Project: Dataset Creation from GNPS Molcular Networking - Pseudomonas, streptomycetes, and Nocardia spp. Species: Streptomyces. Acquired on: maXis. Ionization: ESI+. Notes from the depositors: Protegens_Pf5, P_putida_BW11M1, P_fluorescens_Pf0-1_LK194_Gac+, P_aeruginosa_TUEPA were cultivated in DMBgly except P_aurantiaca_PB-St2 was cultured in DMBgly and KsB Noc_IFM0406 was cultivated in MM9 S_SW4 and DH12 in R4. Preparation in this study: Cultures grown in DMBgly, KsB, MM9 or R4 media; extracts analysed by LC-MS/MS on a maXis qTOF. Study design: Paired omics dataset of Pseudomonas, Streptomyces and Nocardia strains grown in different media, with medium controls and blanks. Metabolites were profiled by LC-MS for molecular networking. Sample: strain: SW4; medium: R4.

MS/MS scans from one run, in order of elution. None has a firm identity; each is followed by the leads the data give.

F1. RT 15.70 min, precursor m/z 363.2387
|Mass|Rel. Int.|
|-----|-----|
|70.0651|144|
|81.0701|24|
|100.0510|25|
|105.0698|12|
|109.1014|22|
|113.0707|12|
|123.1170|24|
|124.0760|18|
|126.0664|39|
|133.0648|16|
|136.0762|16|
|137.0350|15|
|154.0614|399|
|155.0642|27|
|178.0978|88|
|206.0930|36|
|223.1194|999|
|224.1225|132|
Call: Best ion formula, uncertain: C19H31N4O3+.
Annotated peaks: 223.1194 = C10H15N4O2+; 178.0978 = C9H12N3O+; 154.0614 = C6H8N3O2+; 70.0651 = C4H8N+

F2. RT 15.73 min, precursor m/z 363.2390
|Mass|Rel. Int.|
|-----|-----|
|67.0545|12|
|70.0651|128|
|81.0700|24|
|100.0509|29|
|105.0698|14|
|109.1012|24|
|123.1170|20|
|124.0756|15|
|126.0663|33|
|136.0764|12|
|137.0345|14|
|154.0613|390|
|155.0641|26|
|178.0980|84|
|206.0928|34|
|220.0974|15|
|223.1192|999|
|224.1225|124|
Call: Best ion formula, uncertain: C19H31N4O3+.
Annotated peaks: 223.1192 = C10H15N4O2+; 178.0980 = C9H12N3O+; 154.0613 = C6H8N3O2+; 70.0651 = C4H8N+

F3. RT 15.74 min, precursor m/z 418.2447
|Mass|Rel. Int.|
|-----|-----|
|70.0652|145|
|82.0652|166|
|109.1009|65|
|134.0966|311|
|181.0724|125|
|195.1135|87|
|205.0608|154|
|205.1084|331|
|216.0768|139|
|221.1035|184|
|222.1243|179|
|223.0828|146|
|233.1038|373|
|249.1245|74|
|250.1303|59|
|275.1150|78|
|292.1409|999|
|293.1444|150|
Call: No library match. No formula scored well. Small ions: 134.0966 C9H12N+, 109.1009 C8H13+, 82.0652 C5H8N+, 70.0652 C4H8N+.

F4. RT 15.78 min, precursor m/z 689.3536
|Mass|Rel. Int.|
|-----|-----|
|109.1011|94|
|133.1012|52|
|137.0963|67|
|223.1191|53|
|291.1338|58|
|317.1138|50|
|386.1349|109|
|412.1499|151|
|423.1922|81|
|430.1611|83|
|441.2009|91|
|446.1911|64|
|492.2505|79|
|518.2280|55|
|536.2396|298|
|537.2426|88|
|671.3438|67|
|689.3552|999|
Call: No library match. No formula scored well. Neutral losses: H2O to 671.3438. Small ions: 137.0963 C9H13O+, 133.1012 C10H13+, 109.1011 C8H13+.

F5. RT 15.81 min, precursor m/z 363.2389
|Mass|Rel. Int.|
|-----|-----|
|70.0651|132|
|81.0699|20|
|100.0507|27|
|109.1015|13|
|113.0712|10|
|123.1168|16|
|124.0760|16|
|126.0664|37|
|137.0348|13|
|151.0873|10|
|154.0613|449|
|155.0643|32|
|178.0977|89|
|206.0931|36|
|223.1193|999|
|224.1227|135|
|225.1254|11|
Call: Best ion formula, uncertain: C19H31N4O3+.
Annotated peaks: 223.1193 = C10H15N4O2+; 178.0977 = C9H12N3O+; 154.0613 = C6H8N3O2+; 70.0651 = C4H8N+

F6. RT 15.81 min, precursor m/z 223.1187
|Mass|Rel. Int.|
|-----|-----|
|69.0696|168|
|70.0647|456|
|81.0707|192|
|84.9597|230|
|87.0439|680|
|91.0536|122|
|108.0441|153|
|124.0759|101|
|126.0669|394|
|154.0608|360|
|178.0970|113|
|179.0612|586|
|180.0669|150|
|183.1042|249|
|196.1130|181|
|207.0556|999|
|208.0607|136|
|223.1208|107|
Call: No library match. No formula scored well. Neutral losses: CH3NO to 178.0970. Small ions: 154.0608 C6H8N3O2+, 124.0759 C7H10NO+, 87.0439 C4H7O2+, 70.0647 C4H8N+, 69.0696 C5H9+.

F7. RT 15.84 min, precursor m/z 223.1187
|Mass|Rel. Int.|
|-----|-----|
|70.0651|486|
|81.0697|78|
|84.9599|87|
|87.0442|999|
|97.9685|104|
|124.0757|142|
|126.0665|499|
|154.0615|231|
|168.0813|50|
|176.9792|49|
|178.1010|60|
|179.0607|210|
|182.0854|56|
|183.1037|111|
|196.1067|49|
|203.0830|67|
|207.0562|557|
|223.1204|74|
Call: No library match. No formula scored well. Small ions: 154.0615 C6H8N3O2+, 126.0665 C5H8N3O+, 124.0757 C7H10NO+, 87.0442 C4H7O2+, 81.0697 C6H9+, 70.0651 C4H8N+.

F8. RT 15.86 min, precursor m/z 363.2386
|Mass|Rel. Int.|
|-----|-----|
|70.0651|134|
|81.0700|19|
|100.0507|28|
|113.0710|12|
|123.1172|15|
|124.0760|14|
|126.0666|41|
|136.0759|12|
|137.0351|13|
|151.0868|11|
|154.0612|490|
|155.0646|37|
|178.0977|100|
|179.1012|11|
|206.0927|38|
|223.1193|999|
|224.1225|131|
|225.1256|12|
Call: Best ion formula, uncertain: C19H31N4O3+.
Annotated peaks: 223.1193 = C10H15N4O2+; 178.0977 = C9H12N3O+; 154.0612 = C6H8N3O2+; 126.0666 = C5H8N3O+; 70.0651 = C4H8N+

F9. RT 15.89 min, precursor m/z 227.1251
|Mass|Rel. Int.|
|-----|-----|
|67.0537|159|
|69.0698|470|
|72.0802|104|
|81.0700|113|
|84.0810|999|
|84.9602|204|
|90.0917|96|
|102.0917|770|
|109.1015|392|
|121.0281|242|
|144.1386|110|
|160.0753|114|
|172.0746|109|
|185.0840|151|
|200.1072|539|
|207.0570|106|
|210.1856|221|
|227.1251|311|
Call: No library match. No formula scored well. Small ions: 102.0917 C5H12NO+, 90.0917 C4H12NO+, 84.0810 C5H10N+, 69.0698 C5H9+.

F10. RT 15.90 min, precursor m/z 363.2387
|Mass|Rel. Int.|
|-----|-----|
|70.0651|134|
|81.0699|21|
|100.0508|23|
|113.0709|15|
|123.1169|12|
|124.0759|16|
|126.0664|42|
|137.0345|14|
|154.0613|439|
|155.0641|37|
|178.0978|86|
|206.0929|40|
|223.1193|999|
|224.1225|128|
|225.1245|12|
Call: Best ion formula, uncertain: C19H31N4O3+.
Annotated peaks: 223.1193 = C10H15N4O2+; 206.0929 = C10H12N3O2+; 178.0978 = C9H12N3O+; 154.0613 = C6H8N3O2+; 126.0664 = C5H8N3O+; 70.0651 = C4H8N+

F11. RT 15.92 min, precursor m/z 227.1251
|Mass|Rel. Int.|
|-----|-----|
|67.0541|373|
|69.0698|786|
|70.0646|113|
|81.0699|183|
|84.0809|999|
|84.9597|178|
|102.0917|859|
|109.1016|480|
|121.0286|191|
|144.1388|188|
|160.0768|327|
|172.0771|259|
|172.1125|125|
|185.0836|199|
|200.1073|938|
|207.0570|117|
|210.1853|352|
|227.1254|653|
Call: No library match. No formula scored well. Small ions: 102.0917 C5H12NO+, 84.0809 C5H10N+, 69.0698 C5H9+.

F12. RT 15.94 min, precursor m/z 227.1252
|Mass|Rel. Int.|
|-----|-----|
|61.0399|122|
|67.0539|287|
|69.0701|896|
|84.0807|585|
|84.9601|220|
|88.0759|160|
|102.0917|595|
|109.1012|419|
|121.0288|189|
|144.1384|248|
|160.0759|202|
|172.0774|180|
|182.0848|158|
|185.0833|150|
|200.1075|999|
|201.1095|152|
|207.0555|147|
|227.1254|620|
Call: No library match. No formula scored well. Small ions: 102.0917 C5H12NO+, 88.0759 C4H10NO+, 84.0807 C5H10N+, 69.0701 C5H9+.

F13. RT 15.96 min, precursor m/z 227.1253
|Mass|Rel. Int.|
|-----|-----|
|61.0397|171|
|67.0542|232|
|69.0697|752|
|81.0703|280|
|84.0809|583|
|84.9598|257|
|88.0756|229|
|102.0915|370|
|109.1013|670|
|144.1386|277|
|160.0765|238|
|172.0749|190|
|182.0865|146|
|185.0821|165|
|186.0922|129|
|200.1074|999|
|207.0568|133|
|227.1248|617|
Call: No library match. No formula scored well. Small ions: 102.0915 C5H12NO+, 88.0756 C4H10NO+, 84.0809 C5H10N+, 69.0697 C5H9+.

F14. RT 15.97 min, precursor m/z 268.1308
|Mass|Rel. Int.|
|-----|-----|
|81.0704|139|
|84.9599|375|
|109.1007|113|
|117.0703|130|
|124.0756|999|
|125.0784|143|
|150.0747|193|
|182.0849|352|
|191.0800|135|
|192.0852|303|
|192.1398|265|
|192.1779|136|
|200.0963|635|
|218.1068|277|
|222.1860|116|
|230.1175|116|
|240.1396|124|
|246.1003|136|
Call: Ion formula C15H19NNaO2+; adduct and structure open. This ion alone may not settle the call. Much of the strong signal is not assigned to this ion.

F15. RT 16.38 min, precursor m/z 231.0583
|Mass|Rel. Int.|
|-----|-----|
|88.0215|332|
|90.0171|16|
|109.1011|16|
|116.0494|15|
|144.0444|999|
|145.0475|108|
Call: Tentatively 3-(4,5-dihydro-1,3-thiazole-2-carbonyl)-1H-indole, O=C(C1=NCCS1)c1c[nH]c2ccccc12 (C12H10N2OS, [M+H]+). Class: Indoles and derivatives.
Structure candidates for C12H10N2OS [M+H]+, most likely first: 3-(4,5-dihydro-1,3-thiazole-2-carbonyl)-1H-indole, O=C(C1=NCCS1)c1c[nH]c2ccccc12: 0.56; none of these: 0.44
Annotated peaks: 144.0444 = C9H6NO+ (C3H5NS lost); 88.0215 = C3H6NS+
